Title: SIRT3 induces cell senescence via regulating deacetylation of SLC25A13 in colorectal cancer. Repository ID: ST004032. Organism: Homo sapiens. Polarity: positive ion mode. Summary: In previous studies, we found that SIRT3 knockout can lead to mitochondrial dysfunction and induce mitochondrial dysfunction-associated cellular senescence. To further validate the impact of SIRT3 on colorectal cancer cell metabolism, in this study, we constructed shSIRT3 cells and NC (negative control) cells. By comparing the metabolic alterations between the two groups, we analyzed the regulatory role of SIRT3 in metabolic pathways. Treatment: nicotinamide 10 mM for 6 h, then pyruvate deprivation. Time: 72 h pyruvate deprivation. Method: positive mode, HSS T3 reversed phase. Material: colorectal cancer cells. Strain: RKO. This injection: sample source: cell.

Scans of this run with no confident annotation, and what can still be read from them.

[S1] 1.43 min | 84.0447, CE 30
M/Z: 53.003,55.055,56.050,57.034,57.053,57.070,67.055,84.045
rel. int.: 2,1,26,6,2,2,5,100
ion: C3HO+ (loss of CH5N),-,C3H6N+ (loss of CO),C3H5O+ (loss of HCN),-,-,-,C4H6NO+ precursor
Annotation?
C4H6NO+; most likely C4H5NO as [M+H]+. No structure assigned. The spectrum may be mixed.

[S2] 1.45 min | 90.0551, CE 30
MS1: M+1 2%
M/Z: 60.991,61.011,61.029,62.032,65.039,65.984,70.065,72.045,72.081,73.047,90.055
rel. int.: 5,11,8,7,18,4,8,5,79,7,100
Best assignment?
Best ion formula, uncertain: C3H8NO2+.

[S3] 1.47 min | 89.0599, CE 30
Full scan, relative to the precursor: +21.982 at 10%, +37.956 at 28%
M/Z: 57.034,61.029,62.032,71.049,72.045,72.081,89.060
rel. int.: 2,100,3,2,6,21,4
ion: -,C2H5O2+ (loss of C2H4),-,-,-,-,C4H9O2+ precursor
Identity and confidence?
C4H9O2+; most likely C4H8O2 as [M+H]+. No structure assigned.
Candidates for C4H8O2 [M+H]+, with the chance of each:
- Ethyl acetate, CCOC(C)=O (41%)
- 2-methoxy-3-methyloxirane, COC1OC1C (5%)
- 2-methyloxetan-2-ol, CC1(O)CCO1 (4%)
- none of these (50%)

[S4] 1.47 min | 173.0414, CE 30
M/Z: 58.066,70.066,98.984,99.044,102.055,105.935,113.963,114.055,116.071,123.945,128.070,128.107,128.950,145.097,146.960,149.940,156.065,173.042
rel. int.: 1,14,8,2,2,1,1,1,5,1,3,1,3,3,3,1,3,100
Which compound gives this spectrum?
Best ion formula, uncertain: C3H5N6O3+. Possibly formed in the source.

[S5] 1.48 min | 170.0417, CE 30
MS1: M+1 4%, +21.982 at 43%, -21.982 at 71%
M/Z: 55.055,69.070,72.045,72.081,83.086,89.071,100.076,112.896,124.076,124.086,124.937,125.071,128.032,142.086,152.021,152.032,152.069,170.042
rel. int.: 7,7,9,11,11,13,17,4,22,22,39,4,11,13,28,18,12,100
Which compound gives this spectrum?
The ion is C5H9NNaO4+.

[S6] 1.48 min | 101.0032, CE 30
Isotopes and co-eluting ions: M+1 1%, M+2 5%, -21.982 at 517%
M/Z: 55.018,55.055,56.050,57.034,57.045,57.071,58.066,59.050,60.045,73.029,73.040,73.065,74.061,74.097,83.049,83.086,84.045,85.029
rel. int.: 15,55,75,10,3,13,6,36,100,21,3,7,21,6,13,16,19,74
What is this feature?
Not annotated.

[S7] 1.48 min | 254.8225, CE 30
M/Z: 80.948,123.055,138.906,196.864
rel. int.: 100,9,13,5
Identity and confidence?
Likely inorganic or metal-containing ion.

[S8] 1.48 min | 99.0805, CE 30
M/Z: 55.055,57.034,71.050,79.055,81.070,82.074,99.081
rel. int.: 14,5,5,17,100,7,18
ion: C4H7+ (loss of C2H4O),C3H5O+ (loss of C3H6),C4H7O+ (loss of C2H4),-,C6H9+ (loss of H2O),-,C6H11O+ precursor
Identity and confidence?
C6H11O+; most likely C6H10O as [M+H]+. No structure assigned. The spectrum may be mixed.
Candidates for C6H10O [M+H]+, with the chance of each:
- Cyclohexanone, O=C1CCCCC1 (25%)
- 3-methylcyclopentanone, CC1CCC(=O)C1 (8%)
- 4-hexen-3-one, CC=CC(=O)CC (7%)
- none of these (60%)

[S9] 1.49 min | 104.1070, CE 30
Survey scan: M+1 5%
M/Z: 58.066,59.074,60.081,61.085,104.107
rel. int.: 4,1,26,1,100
ion: C3H8N+ (loss of C2H6O),-,C3H10N+ (loss of C2H4O),-,C5H14NO+ precursor
Annotation?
[M]+ of C5H14NO; best candidate, uncertain: Choline, C[N+](C)(C)CCO. Class: Organonitrogen compounds.
Candidates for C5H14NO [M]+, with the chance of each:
- Choline, C[N+](C)(C)CCO (69%)
- none of these (31%)

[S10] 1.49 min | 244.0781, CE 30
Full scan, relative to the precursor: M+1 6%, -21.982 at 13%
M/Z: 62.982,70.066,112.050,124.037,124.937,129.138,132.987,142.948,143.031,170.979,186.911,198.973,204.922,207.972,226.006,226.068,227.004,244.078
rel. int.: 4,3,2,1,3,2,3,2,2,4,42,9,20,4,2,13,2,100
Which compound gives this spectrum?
The ion is C8H15NNaO6+. A better scan would help confirm this.

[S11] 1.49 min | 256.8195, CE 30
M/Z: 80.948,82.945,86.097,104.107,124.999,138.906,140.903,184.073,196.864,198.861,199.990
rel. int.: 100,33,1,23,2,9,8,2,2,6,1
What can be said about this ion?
Likely inorganic or metal-containing ion.

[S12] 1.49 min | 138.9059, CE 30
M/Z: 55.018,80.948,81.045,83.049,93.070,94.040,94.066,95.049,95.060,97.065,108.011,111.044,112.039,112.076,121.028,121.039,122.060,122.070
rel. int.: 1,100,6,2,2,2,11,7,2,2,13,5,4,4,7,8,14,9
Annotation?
Not annotated.

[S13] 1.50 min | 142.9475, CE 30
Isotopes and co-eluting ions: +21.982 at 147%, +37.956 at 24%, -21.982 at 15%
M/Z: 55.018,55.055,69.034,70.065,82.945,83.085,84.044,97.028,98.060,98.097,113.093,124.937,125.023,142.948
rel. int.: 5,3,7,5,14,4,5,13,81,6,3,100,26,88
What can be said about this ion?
Losses from the precursor: H2O to 124.937.

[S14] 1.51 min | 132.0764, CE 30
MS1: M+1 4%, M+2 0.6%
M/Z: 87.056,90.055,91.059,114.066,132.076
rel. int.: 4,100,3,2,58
ion: -,C3H8NO2+ (loss of CH2N2),-,-,C4H10N3O2+ precursor
Which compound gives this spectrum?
Likely Creatine, CN(CC(=O)O)C(=N)N (C4H9N3O2, [M+H]+). Class: Carboxylic acids and derivatives.
Candidates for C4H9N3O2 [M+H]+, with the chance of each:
- Creatine, CN(CC(=O)O)C(=N)N (85%)
- none of these (15%)

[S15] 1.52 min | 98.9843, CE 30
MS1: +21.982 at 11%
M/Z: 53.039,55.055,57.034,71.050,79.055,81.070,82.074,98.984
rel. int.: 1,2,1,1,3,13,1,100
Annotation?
Not annotated.
